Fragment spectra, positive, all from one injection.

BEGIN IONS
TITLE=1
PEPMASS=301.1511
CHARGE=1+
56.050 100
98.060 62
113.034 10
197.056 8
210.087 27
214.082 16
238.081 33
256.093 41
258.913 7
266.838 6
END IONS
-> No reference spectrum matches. Formula: undetermined. Mass differences fit C2H7N to 256.093, C3H9NO2 to 210.087. Fragments with one fitting formula: 113.034 C4H5N2O2+, 98.060 C5H8NO+, 56.050 C3H6N+. Observed at 1.2 min.

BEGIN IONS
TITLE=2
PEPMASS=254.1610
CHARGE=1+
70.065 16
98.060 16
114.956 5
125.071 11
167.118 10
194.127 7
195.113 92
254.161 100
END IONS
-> Tentatively Verpacamide A, NC(N)=NCCCC1NC(=O)C2CCCN2C1=O or a related isomer (C11H19N5O2, [M+H]+). Likely class: Carboxylic acids and derivatives. Confidence 0.59. Observed at 1.6 min.
Peaks: 70.065 C4H8N+ (C7H12N4O2 lost); 98.060 C5H8NO+ (C6H12N4O lost); 125.071 C6H9N2O+ (C5H11N3O lost); 167.118 C9H15N2O+ (C2H5N3O lost); 195.113 C10H15N2O2+ (CH5N3 lost); 254.161 C11H20N5O2+ (precursor)
Ranked candidates for C11H19N5O2 [M+H]+: Verpacamide A, NC(N)=NCCCC1NC(=O)C2CCCN2C1=O 0.59; none of these 0.41

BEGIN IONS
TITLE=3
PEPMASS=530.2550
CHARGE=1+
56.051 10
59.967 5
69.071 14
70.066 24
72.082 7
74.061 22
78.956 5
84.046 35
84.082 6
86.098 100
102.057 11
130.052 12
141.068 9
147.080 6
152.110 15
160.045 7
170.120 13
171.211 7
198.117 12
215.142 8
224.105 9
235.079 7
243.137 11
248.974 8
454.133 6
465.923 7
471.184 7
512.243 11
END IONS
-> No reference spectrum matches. Formula: undetermined. Mass differences fit H2O to 512.243. Fragments with one fitting formula: 171.211 C12H27+. Observed at 3.8 min.

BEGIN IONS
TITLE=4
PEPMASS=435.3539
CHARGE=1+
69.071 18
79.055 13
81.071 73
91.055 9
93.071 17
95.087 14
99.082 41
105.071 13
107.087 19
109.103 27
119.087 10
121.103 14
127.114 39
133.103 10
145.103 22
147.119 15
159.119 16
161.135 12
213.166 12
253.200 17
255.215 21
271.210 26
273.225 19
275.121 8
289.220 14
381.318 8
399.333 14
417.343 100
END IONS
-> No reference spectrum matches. Formula: undetermined. Mass differences fit H2O to 417.343, 2 H2O to 399.333. Observed at 5.2 min.

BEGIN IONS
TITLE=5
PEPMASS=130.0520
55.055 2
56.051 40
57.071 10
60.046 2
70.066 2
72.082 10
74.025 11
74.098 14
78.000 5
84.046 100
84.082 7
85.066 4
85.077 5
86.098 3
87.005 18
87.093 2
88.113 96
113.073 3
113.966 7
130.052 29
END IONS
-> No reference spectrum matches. Formula: undetermined. Mass differences fit CH2O2 to 84.046, C2H2O3 to 56.051. Observed at 6.8 min.

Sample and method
Organism: Mus musculus
Acquired on: Q Exactive
Data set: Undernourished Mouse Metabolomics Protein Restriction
